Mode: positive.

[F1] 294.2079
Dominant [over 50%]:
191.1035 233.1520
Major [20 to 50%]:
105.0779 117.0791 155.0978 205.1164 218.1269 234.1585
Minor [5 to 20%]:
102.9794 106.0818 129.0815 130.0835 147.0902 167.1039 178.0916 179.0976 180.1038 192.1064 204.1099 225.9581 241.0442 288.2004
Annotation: Best ion formula, uncertain: C17H28NO3+. Much of the strong signal is not assigned to this ion. tR 9.1 min.

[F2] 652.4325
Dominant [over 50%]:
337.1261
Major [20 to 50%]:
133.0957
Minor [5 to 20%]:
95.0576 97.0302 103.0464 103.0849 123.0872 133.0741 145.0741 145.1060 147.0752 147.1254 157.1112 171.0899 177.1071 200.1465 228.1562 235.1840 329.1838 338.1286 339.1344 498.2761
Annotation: Fragments with one fitting formula: 147.1254 C5H15N4O+, 133.0957 C5H13N2O2+, 103.0849 C4H11N2O+, 97.0302 C5H5O2+. No formula scored well. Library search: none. tR 8.9 min.

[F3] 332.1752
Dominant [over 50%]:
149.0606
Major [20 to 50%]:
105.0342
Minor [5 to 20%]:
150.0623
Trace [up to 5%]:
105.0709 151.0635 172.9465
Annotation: No formula scored well. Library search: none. tR 4.4 min.

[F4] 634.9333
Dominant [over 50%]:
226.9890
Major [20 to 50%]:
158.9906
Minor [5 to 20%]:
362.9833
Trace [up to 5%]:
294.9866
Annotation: Likely inorganic or metal-containing ion. This scan alone may not settle the call. Estimated probability 0.69. tR 20.3 min.

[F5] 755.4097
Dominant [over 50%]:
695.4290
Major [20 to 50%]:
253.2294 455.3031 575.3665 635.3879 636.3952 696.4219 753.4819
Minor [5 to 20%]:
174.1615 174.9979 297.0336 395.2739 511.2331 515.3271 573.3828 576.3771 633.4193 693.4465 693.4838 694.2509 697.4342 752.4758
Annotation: Fragments with one fitting formula: 174.1615 C8H20N3O+. No formula scored well. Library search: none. tR 10.7 min.

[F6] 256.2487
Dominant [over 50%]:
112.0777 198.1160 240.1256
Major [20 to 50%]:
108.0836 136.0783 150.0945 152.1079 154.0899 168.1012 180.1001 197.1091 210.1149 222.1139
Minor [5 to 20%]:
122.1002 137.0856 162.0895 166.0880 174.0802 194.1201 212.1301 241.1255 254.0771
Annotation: No formula scored well. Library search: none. tR 8.2 min.

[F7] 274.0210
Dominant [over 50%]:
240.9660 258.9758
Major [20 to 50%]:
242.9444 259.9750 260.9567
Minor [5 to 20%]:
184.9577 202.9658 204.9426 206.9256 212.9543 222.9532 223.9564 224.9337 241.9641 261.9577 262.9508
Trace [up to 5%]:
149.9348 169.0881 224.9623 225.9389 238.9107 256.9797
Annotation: Likely inorganic or metal-containing ion. Estimated probability 0.80. tR 7.9 min.

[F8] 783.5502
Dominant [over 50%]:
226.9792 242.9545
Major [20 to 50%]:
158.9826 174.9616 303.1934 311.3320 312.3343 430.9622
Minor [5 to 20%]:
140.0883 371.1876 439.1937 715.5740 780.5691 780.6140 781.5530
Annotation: Best ion formula, uncertain: C40H72N8NaO6+. Another ion of the same compound would help confirm this. tR 14.2 min.

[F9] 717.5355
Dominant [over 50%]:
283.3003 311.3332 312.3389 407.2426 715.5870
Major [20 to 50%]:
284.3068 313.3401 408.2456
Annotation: Best ion formula, uncertain: C39H75NO8P+. What was isolated is the M+1 isotope of that ion. Estimated probability 0.57. tR 13.0 min.

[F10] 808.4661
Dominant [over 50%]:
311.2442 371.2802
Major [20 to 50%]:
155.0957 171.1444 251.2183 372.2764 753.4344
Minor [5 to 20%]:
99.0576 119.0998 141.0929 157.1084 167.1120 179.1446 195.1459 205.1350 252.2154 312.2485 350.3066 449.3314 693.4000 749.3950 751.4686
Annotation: Mass differences fit C3H9N to 749.3950. Fragments with one fitting formula: 141.0929 C8H13O2+. No formula scored well. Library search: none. tR 10.6 min.

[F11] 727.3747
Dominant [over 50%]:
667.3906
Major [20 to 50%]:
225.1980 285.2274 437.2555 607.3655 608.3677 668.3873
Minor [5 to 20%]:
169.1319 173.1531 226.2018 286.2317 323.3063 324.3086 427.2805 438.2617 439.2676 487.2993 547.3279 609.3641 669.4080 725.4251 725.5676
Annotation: No formula scored well. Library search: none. tR 10.5 min.

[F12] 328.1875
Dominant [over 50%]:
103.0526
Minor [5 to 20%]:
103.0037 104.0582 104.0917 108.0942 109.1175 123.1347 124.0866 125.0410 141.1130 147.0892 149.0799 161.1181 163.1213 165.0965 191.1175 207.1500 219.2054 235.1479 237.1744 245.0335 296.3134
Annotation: Formula candidates: C15H26N3O5+, score 0.10. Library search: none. tR 9.7 min.

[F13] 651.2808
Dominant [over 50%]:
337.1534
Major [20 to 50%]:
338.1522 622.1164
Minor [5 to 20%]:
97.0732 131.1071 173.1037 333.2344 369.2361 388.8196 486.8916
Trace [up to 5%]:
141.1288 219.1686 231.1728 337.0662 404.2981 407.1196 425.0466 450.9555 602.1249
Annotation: Formula candidates: C40H40N2NaO5+, score 0.18. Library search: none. tR 18.0 min.

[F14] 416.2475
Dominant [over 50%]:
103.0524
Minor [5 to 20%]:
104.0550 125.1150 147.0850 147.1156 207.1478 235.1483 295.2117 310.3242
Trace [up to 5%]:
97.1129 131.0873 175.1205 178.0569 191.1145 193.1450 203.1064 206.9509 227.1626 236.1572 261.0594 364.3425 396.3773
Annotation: Formula candidates: C21H38NO5S+, score 0.26. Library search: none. tR 9.6 min.

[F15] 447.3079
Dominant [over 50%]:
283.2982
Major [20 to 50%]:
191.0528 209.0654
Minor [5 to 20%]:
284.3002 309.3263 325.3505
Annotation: Formula candidates: C22H43N2O7+, score 0.13. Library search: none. tR 13.7 min.

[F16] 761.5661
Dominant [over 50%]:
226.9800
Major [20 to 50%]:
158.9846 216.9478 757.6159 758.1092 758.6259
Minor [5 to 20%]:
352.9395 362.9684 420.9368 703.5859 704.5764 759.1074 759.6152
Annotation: Best ion formula, uncertain: C40H73N8O6+. Another ion of the same compound would help confirm this. tR 14.2 min.

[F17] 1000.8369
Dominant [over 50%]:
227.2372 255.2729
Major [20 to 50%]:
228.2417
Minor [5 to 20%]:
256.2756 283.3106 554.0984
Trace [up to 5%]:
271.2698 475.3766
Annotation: Best ion formula, uncertain: C65H110NO6+. tR 19.6 min.

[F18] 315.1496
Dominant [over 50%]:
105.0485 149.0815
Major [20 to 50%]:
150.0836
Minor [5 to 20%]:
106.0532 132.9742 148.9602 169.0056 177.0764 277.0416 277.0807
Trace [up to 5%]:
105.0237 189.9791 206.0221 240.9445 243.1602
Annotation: Formula candidates: C13H23N4O3S+, score 0.11. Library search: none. tR 17.9 min.

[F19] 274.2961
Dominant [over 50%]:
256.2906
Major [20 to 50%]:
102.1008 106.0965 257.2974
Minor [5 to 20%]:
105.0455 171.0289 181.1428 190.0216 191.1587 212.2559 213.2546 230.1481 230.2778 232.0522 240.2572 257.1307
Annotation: Fragments with one fitting formula: 102.1008 C4H12N3+. No formula scored well. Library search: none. tR 9.3 min.

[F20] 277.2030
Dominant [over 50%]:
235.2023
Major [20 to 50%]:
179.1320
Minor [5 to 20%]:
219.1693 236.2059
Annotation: Formula candidates: C15H25N4O+, score 0.24. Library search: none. tR 11.2 min.

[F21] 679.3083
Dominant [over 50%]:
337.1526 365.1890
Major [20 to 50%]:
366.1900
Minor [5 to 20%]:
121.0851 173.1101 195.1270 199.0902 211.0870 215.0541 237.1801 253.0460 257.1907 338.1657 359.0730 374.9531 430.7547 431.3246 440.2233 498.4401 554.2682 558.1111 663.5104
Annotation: Fragments with one fitting formula: 121.0851 C5H13O3+. No formula scored well. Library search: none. tR 18.2 min.

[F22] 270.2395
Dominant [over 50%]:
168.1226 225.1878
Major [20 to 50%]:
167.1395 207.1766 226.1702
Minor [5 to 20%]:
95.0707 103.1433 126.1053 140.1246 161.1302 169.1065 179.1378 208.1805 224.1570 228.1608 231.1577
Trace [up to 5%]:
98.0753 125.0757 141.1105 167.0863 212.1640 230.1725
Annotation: Best ion formula, uncertain: C16H32NO2+. This scan alone may not settle the call. Much of the strong signal is not assigned to this ion. tR 13.9 min.

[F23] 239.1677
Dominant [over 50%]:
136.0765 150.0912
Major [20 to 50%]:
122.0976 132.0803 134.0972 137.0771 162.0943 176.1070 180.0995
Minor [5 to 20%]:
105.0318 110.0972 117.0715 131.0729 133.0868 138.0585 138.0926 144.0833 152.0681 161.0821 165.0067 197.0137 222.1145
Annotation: No formula scored well. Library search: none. tR 8.0 min.

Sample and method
Organism listed for the study: Colostethus panamansis
Instrument: maXis
Setting: ventral skin
Medium: R2A broth
Extract: ethyl acetate
Study: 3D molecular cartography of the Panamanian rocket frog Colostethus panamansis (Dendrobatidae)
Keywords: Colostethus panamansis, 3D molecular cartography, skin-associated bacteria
